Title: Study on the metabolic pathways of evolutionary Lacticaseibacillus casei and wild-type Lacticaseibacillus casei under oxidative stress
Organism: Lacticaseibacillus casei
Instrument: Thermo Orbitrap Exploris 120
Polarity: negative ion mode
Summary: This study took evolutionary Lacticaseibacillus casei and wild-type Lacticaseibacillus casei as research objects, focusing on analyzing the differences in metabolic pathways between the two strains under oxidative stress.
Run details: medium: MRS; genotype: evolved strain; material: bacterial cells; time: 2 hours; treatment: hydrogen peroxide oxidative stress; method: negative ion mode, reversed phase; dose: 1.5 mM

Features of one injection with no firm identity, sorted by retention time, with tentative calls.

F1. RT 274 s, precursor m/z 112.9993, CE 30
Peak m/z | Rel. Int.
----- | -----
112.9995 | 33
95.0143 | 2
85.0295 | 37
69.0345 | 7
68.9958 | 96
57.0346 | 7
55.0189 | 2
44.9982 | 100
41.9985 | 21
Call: C3HN2O3-; most likely C3H2N2O3 as [M-H]-. No structure assigned. The spectrum may be mixed.

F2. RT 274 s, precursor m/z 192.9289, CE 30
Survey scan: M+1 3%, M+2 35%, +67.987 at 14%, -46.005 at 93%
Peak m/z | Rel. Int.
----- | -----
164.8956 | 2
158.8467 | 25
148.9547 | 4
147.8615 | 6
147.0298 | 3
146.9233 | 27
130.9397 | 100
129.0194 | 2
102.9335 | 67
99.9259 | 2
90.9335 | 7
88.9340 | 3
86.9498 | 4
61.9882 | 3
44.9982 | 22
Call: Reads as inorganic or metal-containing ion. Confidence 0.80.

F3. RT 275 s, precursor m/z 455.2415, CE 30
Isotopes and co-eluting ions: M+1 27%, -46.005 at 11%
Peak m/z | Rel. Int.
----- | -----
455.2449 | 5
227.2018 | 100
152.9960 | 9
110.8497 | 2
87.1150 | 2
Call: The ion is C20H40O9P-. Class: Glycerophospholipids. This scan alone may not settle the call. Confidence 0.98.
Assigned peaks: 152.9960 C3H6O5P-; 227.2018 C14H27O2-; 455.2449 C20H40O9P- precursor

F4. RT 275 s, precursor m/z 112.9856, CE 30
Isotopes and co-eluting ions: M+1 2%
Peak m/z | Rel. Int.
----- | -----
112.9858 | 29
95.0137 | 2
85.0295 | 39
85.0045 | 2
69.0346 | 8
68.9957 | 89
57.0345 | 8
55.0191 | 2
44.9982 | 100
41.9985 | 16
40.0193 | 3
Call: The ion is C2F3O2-.

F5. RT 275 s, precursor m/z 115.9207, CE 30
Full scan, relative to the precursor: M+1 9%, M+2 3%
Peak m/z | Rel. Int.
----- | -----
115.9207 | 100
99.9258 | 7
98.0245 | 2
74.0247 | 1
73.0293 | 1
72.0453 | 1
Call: Not annotated.

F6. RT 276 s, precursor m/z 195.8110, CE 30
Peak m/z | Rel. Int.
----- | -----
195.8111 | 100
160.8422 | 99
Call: Reads as inorganic or metal-containing ion. This scan alone may not settle the call. Confidence 0.76.

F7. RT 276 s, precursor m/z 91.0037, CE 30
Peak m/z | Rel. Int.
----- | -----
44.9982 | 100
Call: The ion is C2H3O4-. This scan alone may not settle the call. Confidence 0.94.
Assigned peaks: 44.9982 CHO2- (CH2O2 lost)

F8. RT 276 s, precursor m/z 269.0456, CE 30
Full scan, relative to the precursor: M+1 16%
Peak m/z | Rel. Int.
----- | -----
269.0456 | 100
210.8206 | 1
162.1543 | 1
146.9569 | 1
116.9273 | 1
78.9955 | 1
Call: Ion formula probably C15H9O5-.

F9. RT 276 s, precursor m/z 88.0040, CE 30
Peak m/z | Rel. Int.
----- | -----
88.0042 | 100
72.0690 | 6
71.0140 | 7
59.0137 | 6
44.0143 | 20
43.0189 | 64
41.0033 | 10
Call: Precursor loses CO2 to 44.0143. Fragments with one fitting formula: 41.0033 C2HO-.

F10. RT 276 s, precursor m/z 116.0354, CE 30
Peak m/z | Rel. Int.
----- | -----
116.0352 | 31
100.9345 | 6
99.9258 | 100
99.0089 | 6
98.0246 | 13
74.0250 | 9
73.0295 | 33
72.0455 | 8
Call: C4H6NO3-; most likely C4H7NO3 as [M-H]-. No structure assigned. The spectrum may be mixed.

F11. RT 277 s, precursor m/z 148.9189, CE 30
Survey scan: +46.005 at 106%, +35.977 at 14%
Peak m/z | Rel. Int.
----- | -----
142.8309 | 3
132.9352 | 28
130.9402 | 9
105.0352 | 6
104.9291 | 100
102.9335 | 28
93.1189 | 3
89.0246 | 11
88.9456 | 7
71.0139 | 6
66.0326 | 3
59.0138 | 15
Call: Reads as inorganic or metal-containing ion. Confidence 0.80.

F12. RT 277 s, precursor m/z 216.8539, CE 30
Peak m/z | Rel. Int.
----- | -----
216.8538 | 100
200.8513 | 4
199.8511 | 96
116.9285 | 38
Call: Reads as inorganic or metal-containing ion. Confidence 0.80.

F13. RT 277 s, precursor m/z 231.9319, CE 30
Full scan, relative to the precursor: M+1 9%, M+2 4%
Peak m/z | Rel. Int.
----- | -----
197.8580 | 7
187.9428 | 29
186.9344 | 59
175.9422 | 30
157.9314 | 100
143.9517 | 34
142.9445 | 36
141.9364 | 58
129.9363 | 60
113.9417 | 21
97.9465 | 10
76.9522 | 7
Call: Reads as inorganic or metal-containing ion. Confidence 0.80.

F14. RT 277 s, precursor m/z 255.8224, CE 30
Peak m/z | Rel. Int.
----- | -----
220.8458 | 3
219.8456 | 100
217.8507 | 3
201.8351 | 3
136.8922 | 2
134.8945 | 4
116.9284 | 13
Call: Reads as inorganic or metal-containing ion. Confidence 0.80.

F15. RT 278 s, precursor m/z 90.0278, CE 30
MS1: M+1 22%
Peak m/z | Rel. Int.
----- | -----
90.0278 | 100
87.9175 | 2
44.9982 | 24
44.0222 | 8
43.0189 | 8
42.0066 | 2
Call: The ion is C3H5O3-. What was isolated is the M+1 isotope of that ion. Confidence 0.98.

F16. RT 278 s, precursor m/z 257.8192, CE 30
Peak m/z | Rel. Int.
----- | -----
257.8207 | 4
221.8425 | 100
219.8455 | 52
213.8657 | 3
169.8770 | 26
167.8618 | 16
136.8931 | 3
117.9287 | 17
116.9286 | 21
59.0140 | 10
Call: Reads as inorganic or metal-containing ion. Confidence 0.80.

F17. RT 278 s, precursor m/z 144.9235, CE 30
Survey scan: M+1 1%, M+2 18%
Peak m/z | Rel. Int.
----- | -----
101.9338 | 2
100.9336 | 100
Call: Reads as inorganic or metal-containing ion. This scan alone may not settle the call. Confidence 0.78.

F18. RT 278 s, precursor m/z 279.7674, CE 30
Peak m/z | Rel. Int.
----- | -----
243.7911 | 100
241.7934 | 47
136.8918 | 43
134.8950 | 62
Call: Reads as inorganic or metal-containing ion. Confidence 0.80.

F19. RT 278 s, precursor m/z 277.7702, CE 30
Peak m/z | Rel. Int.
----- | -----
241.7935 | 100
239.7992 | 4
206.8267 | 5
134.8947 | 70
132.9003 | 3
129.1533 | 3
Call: Reads as inorganic or metal-containing ion. Confidence 0.80.

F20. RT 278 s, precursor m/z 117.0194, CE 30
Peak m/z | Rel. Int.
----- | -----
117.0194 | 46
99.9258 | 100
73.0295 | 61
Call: The ion is C4H5O4-. The spectrum may be mixed.

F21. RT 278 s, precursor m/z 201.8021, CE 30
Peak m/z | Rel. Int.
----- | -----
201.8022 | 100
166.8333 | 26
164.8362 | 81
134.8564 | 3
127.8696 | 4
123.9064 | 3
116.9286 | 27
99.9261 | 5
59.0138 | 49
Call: Reads as inorganic or metal-containing ion. Confidence 0.80.

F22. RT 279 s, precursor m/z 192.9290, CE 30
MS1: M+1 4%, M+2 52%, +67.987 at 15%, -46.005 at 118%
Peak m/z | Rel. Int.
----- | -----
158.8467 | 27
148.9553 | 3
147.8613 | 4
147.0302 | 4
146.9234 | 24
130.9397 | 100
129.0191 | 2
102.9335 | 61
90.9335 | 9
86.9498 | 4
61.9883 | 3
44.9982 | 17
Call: Reads as inorganic or metal-containing ion. Confidence 0.80.
